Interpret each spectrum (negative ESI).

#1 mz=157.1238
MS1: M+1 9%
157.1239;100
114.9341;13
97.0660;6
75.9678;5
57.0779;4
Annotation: Ion C9H17O2-, likely [M-H]- of C9H18O2; structure open. Retention time: 16.2 min. CE 40.

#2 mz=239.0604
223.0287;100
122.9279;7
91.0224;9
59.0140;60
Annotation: Tentative composition C8H15O6S-. Retention time: 16.3 min. CE 40.
Assigned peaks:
- 223.0287 = C7H11O6S- (loss of CH4)
- 91.0224 = C3H7OS-
- 59.0140 = C2H3O2-

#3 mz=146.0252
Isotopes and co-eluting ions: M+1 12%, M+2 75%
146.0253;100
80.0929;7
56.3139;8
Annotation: Tentative composition C8H4NO2-. This scan alone may not settle the call. Retention time: 16.3 min. CE 40.

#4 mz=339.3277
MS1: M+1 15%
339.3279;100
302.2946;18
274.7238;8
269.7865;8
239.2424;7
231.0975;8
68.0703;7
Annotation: Tentative composition C22H43O2-. Retention time: 16.3 min. CE 40.

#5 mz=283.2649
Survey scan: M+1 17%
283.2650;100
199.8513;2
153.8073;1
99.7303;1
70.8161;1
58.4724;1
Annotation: Tentative composition C18H35O2-. This scan alone may not settle the call. Retention time: 16.3 min. CE 40.

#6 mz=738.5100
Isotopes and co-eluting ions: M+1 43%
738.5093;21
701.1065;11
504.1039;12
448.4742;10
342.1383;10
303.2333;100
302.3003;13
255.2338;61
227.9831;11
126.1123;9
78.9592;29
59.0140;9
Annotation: Likely the lipid PE 36:4 (C41H74NO8P, [M-H]-). Retention time: 16.3 min. CE 40.
Assigned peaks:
- 738.5093 = C41H73NO8P- (precursor)
- 303.2333 = C20H31O2-
- 255.2338 = C16H31O2-
- 227.9831 = C8H5O6P-•
- 78.9592 = O3P-
- 59.0140 = C2H3O2-

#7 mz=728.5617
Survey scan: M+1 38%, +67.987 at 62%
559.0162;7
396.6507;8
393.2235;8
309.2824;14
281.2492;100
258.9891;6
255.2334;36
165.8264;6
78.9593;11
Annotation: Ion C41H79NO7P-, likely [M-H]- of C41H80NO7P; structure open. Retention time: 16.3 min. CE 40.
Assigned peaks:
- 281.2492 = C18H33O2-
- 255.2334 = C16H31O2-
- 78.9593 = O3P-

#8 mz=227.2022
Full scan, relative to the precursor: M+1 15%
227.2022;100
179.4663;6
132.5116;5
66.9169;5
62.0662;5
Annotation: Tentative composition C14H27O2-. This scan alone may not settle the call. Retention time: 16.3 min. CE 40.

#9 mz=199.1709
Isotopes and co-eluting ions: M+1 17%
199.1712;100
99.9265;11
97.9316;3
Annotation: Ion formula C12H23O2-; adduct and structure open. Retention time: 16.4 min. CE 40.

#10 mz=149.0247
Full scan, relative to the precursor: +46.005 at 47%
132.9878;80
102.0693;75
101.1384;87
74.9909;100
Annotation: Tentative composition C8H5O3-. Retention time: 16.4 min. CE 40.

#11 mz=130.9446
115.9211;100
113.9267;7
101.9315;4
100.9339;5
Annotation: Likely inorganic or metal-containing ion. Retention time: 16.4 min. CE 40.

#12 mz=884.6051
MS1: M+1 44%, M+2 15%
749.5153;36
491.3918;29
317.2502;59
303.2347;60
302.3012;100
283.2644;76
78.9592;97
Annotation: Tentative composition C48H87NO11P-. This scan alone may not settle the call. Retention time: 16.4 min. CE 40.
Assigned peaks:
- 749.5153 = C43H74O8P-
- 317.2502 = C21H33O2-
- 303.2347 = C20H31O2-
- 283.2644 = C18H35O2-
- 78.9592 = O3P-

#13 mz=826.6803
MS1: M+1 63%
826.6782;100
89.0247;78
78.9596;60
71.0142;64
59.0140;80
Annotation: Tentatively CCCCCCCCCC=CCCCC(O)CC(COC1OC(CO)C(O)C(O)C1O)NC(=O)C(O)CCCCCCCCCCCCCCCCCCCCCC or a related isomer (C48H93NO9, [M-H]-). Retention time: 16.5 min. CE 40.
Assigned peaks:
- 826.6782 = C48H92NO9- (precursor)
- 89.0247 = C3H5O3-
- 71.0142 = C3H3O2-
- 59.0140 = C2H3O2-

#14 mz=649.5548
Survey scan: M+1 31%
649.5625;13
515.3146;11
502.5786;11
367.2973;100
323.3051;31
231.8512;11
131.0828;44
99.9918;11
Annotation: Ion C39H73N2O5-, likely [M-H]- of C39H74N2O5; structure open. Class: Carboxylic acids and derivatives. Retention time: 16.5 min. CE 40.
Assigned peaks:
- 649.5625 = C39H73N2O5- (precursor)
- 367.2973 = C21H39N2O3-
- 131.0828 = C5H11N2O2-
- 99.9918 = C2N2O3-•
Possible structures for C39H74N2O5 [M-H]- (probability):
- 0.11 CCCCCCCCC=CCCCCCCCC(=O)OC(CCCCCCCC)CCCCCCC(=O)NC(CCCN)C(=O)O
- 0.05 CCCCCCCCC=CCCCCCCCC(=O)OC(CCCCCCCCCCCCC)CC(=O)NC(CCCN)C(=O)O (in silico)
- 0.84 other

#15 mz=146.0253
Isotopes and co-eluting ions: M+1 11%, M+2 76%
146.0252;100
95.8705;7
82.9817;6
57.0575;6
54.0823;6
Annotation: Ion C8H4NO2-, likely [M-H]- of C8H5NO2; structure open. Retention time: 16.5 min. CE 40.

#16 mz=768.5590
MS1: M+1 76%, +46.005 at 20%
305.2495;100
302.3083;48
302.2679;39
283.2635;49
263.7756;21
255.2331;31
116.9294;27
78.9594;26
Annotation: Ion C43H79NO8P-, likely [M-H]- of C43H80NO8P; structure open. Class: Glycerophospholipids. Retention time: 16.5 min. CE 40.
Assigned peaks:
- 305.2495 = C20H33O2-
- 302.3083 = C18H40NO2-
- 255.2331 = C16H31O2-
- 78.9594 = O3P-

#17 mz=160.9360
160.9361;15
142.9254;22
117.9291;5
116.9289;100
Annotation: Likely inorganic or metal-containing ion. Retention time: 16.5 min. CE 40.

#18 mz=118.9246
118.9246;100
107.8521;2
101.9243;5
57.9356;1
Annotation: Likely inorganic or metal-containing ion. This scan alone may not settle the call. Retention time: 16.5 min. CE 40.

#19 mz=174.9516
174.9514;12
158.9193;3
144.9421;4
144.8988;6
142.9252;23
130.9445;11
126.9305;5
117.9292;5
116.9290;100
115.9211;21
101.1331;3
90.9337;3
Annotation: Likely inorganic or metal-containing ion. The spectrum may be mixed. Retention time: 16.5 min. CE 40.

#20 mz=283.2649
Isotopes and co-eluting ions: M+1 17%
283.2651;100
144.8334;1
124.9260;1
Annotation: Ion formula C18H35O2-; adduct and structure open. This scan alone may not settle the call. Retention time: 16.5 min. CE 40.

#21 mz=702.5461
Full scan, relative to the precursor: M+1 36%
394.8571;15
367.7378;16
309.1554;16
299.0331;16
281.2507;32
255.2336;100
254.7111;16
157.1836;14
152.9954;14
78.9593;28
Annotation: Ion C39H77NO7P-, likely [M-H]- of C39H78NO7P; structure open. Class: Glycerophospholipids. Retention time: 16.5 min. CE 40.
Assigned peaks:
- 255.2336 = C16H31O2-
- 152.9954 = C3H6O5P-
- 78.9593 = O3P-

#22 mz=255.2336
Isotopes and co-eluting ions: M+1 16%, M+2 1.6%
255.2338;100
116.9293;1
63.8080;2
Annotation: Tentative composition C16H31O2-. This scan alone may not settle the call. Retention time: 16.5 min. CE 40.

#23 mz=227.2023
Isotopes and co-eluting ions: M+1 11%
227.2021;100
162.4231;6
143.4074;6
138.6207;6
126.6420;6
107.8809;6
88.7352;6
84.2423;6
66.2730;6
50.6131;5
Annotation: Tentative composition C14H27O2-. This scan alone may not settle the call. Retention time: 16.5 min. CE 40.

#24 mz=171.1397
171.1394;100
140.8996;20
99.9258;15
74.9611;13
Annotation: Ion formula C10H19O2-; adduct and structure open. The spectrum may be mixed. Retention time: 16.6 min. CE 40.

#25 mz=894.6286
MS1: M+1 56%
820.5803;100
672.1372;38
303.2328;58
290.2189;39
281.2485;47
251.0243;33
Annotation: Ion formula C50H89NO10P-; adduct and structure open. This scan alone may not settle the call. Retention time: 16.6 min. CE 40.

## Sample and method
Organism: Mus musculus
Acquired on: Thermo Q Exactive HF hybrid Orbitrap
Genotype: Shank3b knockout
Material: anterior cingulate cortex
This injection: sample source: Anterior Cingulate Cortex; treatment: KO; chromatography: Reversed phase; Thermo Hypersil GOLD aQ (100 x 2.1mm,1.9um)
Title: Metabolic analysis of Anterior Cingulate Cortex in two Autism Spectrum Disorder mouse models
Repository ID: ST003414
